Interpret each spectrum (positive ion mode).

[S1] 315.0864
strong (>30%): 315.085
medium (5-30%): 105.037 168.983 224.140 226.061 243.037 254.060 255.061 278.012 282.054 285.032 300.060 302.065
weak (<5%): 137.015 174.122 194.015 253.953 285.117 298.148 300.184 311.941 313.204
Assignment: The ion is C17H15O6+. Elutes at 4.8 min.

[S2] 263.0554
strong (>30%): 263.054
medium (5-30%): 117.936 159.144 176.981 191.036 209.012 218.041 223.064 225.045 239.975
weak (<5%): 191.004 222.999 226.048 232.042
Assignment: Reads as siloxane background ion. A better scan would help confirm this. Estimated probability 0.93. Elutes at 4.8 min.

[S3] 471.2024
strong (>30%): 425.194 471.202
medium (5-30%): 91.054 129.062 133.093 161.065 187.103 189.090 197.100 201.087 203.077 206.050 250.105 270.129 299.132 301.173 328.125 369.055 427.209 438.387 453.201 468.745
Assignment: The ion is C26H31O8+. A better scan would help confirm this. Elutes at 4.9 min.

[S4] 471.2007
strong (>30%): 161.060 [C10H9O2+] 425.195 [C25H29O6+ loss of CH2O2] 471.198 [C26H31O8+ (precursor)]
medium (5-30%): 95.015 131.049 [C9H7O+] 147.116 [C11H15+] 194.088 197.140 205.048 [C11H9O4+] 205.099 [C16H13+] 223.109 265.125 [C11H21O7+] 275.140 [C20H19O+] 279.140 [C12H23O7+] 321.146 [C21H21O3+] 323.190 325.147 339.195 [C22H27O3+] 367.193 413.187 427.208 [C25H31O6+ loss of CO2] 453.187 [C26H29O7+ loss of H2O]
Assignment: [M+H]+ of C26H30O8, probably Limonin, CC1(C)OC2CC(=O)OCC23C1CC(=O)C1(C)C3CCC2(C)C(c3ccoc3)OC(=O)C3OC321. Estimated probability 0.78. Elutes at 4.9 min.
Possible structures for C26H30O8 [M+H]+ (probability): Limonin, CC1(C)OC2CC(=O)OCC23C1CC(=O)C1(C)C3CCC2(C)C(c3ccoc3)OC(=O)C3OC321 0.78; CC1(C)OC2CC(=O)OCC23C1C(=O)CC1(C)C3CCC2(C)C(c3ccoc3)OC(=O)C3OC321 0.04; CC1(C)OC2CC(=O)OCC23C1CC(=O)C1(C)C3CCC2(C)C(c3ccco3)OC(=O)C3OC321 0.03; CC1(C)OC2CCC(=O)OC23C1CC(=O)C1(C)C3CCC2(C)C(c3ccoc3)OC(=O)C3OC321 0.03; other 0.12

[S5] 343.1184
strong (>30%): 343.118 [C19H19O6+ (precursor)]
medium (5-30%): 284.067 312.064 313.070 [C17H13O6+ loss of C2H6] 330.073
weak (<5%): 133.065 [C9H9O+] 148.052 181.012 [C8H5O5+] 256.079 269.043 [C15H9O5+ loss of C4H10O] 283.065 285.075 [C16H13O5+ loss of C3H6O] 286.078 287.053 [C15H11O6+ loss of C4H8] 299.089 301.067 314.072 315.053 327.092 328.093 329.067 329.098
Assignment: Likely 6-Demethoxytangeretin, COc1ccc(-c2cc(=O)c3c(OC)cc(OC)c(OC)c3o2)cc1 or a close isomer (C19H18O6, [M+H]+). Class: Flavonoids. Estimated probability 0.87. Elutes at 4.9 min.
Possible structures for C19H18O6 [M+H]+ (probability): 6-Demethoxytangeretin, COc1ccc(-c2cc(=O)c3c(OC)cc(OC)c(OC)c3o2)cc1 0.23; Scutellarein tetramethyl ether, COc1ccc(-c2cc(=O)c3c(OC)c(OC)c(OC)cc3o2)cc1 0.11; COc1ccc(-c2coc3c(OC)c(OC)cc(OC)c3c2=O)cc1 0.04; other 0.62

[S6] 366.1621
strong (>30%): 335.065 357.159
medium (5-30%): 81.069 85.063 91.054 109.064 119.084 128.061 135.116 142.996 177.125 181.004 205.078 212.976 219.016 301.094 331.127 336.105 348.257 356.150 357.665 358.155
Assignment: Unknown. Elutes at 4.9 min.

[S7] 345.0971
strong (>30%): 345.096 [C18H17O7+ (precursor)]
medium (5-30%): 330.075 343.118
weak (<5%): 148.053 157.062 168.007 256.072 272.029 284.067 285.070 286.048 287.054 [C15H11O6+ loss of C3H6O] 287.079 301.025 312.058 313.071 [C17H13O6+ loss of CH4O] 314.067 315.053 316.051 328.099 329.071 331.080
Assignment: Likely formula C18H16O7 ([M+H]+, ion C18H17O7+). Class: Flavonoids. A better scan would help confirm this. Estimated probability 0.84. Elutes at 4.9 min.
Possible structures for C18H16O7 [M+H]+ (probability): Cirsilineol, COc1cc(-c2cc(=O)c3c(O)c(OC)c(OC)cc3o2)ccc1O 0.09; Robinetin trimethyl ether, COc1cc(-c2oc3cc(O)ccc3c(=O)c2O)cc(OC)c1OC 0.03; Tanetin, COc1ccc(-c2oc3cc(OC)c(O)c(O)c3c(=O)c2OC)cc1 0.03; other 0.85

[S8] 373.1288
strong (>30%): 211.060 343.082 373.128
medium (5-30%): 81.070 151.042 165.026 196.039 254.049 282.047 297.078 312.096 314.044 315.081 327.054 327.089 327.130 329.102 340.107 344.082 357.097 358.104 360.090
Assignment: Likely formula C20H20O7 ([M+H]+, ion C20H21O7+). Elutes at 4.9 min.

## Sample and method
Organism: Citrus sinensis
MS platform: maXis 4G
Run details: extract: ethanol (100%); material: leaf
Title: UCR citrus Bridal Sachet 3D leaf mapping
